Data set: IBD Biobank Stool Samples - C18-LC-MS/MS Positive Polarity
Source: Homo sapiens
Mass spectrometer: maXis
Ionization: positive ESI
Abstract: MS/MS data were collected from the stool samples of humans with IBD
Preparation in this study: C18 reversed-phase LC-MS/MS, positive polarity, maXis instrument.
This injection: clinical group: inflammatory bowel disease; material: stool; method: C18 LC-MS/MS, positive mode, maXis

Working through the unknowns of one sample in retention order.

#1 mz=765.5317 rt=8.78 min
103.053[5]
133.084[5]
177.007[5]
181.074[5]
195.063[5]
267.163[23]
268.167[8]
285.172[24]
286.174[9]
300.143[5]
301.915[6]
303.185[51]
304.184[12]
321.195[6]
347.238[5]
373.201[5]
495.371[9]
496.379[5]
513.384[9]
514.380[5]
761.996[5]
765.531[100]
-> Low-mass fragments fit 103.053 C8H7+. No confident formula. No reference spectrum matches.

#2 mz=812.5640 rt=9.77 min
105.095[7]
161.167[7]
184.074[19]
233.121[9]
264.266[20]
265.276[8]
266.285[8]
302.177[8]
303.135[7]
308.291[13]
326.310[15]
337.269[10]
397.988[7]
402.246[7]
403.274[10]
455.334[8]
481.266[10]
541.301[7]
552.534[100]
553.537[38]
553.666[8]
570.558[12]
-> Ion formula probably C41H83NO12P+.
Assigned peaks: 184.074 C12H10NO+; 264.266 C18H34N+; 266.285 C18H36N+; 402.246 C20H36NO7+; 455.334 C26H47O6+; 552.534 C35H70NO3+; 570.558 C39H72NO+

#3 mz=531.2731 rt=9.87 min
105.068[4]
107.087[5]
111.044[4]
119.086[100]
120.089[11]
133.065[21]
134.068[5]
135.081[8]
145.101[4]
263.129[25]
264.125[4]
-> Low-mass fragments fit 135.081 C9H11O+, 119.086 C9H11+. No confident formula. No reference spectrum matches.

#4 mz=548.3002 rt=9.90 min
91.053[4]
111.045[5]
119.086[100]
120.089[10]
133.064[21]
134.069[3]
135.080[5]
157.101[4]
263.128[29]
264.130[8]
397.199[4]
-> Low-mass fragments fit 135.080 C9H11O+, 119.086 C9H11+. No confident formula. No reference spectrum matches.

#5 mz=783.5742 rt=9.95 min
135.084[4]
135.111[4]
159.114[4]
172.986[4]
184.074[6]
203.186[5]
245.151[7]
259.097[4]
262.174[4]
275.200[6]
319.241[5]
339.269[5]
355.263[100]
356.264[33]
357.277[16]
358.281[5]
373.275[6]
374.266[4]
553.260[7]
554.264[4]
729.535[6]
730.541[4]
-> Likely formula C48H78O8 ([M+H]+, ion C48H79O8+). A better scan would help confirm this.
Assigned peaks: 245.151 C16H21O2+; 275.200 C18H27O2+; 319.241 C24H31+; 355.263 C24H35O2+; 357.277 C24H37O2+

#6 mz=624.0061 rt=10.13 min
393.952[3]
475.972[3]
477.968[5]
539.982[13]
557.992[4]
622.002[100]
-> Likely inorganic or metal-containing ion.

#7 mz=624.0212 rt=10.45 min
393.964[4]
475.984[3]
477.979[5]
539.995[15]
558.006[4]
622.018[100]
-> Likely inorganic or metal-containing ion.

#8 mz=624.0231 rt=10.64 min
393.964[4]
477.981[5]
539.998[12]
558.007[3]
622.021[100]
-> Likely inorganic or metal-containing ion. A better scan would help confirm this.

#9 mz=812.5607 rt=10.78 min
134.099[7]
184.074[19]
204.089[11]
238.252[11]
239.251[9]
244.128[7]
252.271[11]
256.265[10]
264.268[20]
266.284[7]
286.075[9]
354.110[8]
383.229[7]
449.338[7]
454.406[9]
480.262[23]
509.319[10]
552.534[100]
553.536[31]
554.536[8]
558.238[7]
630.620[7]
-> Ion formula probably C41H83NO12P+.
Assigned peaks: 184.074 C12H10NO+; 238.252 C16H32N+; 264.268 C18H34N+; 266.284 C18H36N+; 449.338 C24H50O5P+; 552.534 C35H70NO3+

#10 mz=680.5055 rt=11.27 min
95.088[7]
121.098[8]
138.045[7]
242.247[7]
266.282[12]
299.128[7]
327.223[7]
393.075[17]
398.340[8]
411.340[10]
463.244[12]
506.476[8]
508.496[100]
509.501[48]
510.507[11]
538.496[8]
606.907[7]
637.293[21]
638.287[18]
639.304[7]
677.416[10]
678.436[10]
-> No confident formula. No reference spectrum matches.

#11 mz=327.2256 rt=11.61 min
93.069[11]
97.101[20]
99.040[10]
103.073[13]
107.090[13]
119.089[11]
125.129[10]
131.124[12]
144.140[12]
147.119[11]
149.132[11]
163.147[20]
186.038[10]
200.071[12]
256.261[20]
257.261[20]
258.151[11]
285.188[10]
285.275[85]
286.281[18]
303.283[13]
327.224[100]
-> Low-mass fragments fit 163.147 C12H19+, 149.132 C11H17+, 97.101 C7H13+, 93.069 C7H9+. No confident formula. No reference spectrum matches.

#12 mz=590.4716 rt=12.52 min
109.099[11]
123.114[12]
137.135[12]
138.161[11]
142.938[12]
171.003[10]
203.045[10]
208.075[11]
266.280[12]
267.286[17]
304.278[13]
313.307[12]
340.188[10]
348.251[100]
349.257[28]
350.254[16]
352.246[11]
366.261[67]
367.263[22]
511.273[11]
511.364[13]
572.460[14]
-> Mass differences fit H2O to 572.460. No confident formula. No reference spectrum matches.

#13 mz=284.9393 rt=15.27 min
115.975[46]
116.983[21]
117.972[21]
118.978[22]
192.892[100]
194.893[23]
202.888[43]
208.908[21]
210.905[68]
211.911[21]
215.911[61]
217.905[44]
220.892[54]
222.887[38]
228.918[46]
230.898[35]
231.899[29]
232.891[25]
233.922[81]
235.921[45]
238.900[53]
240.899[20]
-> Likely inorganic or metal-containing ion.

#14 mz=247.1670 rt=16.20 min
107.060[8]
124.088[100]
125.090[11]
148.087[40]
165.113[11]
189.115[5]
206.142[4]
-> Ion formula probably C12H19N6+. A better scan would help confirm this.

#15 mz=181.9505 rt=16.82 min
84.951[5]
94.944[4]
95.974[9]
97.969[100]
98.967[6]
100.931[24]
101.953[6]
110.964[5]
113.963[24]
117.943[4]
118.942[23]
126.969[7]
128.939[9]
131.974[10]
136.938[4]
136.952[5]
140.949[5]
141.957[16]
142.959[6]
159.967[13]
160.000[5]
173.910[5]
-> Likely inorganic or metal-containing ion.
